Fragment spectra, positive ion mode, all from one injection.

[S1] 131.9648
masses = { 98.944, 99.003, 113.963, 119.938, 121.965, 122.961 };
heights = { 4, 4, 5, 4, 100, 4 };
Reads as inorganic or metal-containing ion. (p = 0.80). Observed at 7.5 min.

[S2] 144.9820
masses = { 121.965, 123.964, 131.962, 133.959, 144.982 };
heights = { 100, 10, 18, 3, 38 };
Reads as inorganic or metal-containing ion. (p = 0.80). Observed at 7.5 min.

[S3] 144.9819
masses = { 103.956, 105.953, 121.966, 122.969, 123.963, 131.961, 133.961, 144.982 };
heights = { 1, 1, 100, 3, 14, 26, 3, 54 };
Reads as inorganic or metal-containing ion. (p = 0.80). Observed at 7.5 min.

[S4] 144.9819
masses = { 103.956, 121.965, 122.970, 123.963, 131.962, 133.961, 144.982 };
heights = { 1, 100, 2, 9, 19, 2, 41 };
Reads as inorganic or metal-containing ion. (p = 0.80). Observed at 7.5 min.

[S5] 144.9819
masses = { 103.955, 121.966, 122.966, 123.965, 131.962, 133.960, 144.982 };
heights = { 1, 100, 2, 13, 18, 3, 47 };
Reads as inorganic or metal-containing ion. (p = 0.80). Observed at 7.5 min.

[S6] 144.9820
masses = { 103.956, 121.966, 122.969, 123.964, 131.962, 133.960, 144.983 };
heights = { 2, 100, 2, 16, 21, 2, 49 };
Reads as inorganic or metal-containing ion. (p = 0.80). Observed at 7.5 min.

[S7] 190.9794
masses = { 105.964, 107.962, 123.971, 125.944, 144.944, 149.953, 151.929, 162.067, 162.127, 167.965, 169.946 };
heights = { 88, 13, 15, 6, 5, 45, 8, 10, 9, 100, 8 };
Reads as inorganic or metal-containing ion. (p = 0.80). Observed at 7.5 min.

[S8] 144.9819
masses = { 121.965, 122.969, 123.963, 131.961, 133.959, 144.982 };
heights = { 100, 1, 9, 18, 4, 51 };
Reads as inorganic or metal-containing ion. (p = 0.80). Observed at 7.5 min.

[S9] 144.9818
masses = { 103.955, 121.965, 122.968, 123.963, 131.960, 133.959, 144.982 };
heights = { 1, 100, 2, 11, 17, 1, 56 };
Reads as inorganic or metal-containing ion. (p = 0.80). Observed at 7.6 min.

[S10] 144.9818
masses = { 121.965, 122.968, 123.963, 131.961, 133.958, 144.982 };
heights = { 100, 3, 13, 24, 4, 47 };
Reads as inorganic or metal-containing ion. (p = 0.80). Observed at 7.6 min.

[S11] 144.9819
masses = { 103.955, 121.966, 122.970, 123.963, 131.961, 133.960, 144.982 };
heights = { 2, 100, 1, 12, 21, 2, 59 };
Reads as inorganic or metal-containing ion. (p = 0.80). Observed at 7.6 min.

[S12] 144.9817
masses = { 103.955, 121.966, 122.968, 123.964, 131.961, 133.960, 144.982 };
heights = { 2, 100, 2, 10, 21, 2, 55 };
Reads as inorganic or metal-containing ion. (p = 0.80). Observed at 7.6 min.

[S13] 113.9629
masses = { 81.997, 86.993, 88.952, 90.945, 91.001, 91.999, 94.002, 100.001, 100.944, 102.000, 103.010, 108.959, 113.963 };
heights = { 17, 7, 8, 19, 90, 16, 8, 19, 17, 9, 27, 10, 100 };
Reads as inorganic or metal-containing ion. This scan alone may not settle the call. (p = 0.66). Observed at 7.6 min.

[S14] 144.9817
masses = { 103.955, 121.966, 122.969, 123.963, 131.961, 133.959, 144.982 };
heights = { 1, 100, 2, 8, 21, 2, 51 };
Reads as inorganic or metal-containing ion. (p = 0.80). Observed at 7.6 min.

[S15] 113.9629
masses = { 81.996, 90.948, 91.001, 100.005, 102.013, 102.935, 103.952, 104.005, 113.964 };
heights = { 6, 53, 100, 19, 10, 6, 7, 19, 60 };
Reads as inorganic or metal-containing ion. This scan alone may not settle the call. (p = 0.73). Observed at 7.6 min.

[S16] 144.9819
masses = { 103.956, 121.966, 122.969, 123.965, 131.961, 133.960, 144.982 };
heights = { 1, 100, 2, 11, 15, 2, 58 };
Reads as inorganic or metal-containing ion. (p = 0.80). Observed at 7.7 min.

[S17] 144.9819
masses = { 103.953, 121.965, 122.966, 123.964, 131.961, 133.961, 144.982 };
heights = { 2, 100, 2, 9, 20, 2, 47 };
Reads as inorganic or metal-containing ion. (p = 0.80). Observed at 7.7 min.

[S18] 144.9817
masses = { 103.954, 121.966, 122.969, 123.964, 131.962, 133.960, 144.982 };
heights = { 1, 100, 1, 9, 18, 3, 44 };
Reads as inorganic or metal-containing ion. (p = 0.80). Observed at 7.7 min.

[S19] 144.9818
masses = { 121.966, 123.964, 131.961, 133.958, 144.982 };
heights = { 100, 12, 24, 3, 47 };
Reads as inorganic or metal-containing ion. (p = 0.80). Observed at 7.7 min.

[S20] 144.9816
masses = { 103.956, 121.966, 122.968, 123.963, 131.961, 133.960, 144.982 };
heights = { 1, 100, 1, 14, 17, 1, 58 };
Reads as inorganic or metal-containing ion. (p = 0.80). Observed at 7.8 min.

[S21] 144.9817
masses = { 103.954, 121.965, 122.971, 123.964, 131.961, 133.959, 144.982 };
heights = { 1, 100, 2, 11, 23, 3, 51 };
Reads as inorganic or metal-containing ion. (p = 0.80). Observed at 7.8 min.

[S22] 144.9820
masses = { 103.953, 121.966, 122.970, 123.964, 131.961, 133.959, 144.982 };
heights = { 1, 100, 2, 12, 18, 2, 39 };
Reads as inorganic or metal-containing ion. (p = 0.80). Observed at 7.8 min.

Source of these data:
Sample origin: Citrus sinensis
Instrument: maXis 4G
Preparation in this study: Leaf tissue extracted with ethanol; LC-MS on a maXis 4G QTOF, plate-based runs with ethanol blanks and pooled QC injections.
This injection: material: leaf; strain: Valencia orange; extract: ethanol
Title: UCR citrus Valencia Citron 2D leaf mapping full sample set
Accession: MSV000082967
